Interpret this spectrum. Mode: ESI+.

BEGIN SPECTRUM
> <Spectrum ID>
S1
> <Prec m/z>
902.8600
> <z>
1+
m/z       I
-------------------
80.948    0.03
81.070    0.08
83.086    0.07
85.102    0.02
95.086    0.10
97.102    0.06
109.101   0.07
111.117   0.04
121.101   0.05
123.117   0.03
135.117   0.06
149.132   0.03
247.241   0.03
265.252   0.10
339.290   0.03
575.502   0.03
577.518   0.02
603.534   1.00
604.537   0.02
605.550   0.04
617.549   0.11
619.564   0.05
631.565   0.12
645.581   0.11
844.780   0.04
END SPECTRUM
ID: Tentative composition C59H113O5+. The spectrum may be mixed. Retention 18.2 min. CE 25.

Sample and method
Organism or sample type: Homo sapiens
Instrument: ABI Sciex 6600 TripleTOF
Material: Cultured cells
Strain: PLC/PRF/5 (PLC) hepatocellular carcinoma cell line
Genotype: wild type
This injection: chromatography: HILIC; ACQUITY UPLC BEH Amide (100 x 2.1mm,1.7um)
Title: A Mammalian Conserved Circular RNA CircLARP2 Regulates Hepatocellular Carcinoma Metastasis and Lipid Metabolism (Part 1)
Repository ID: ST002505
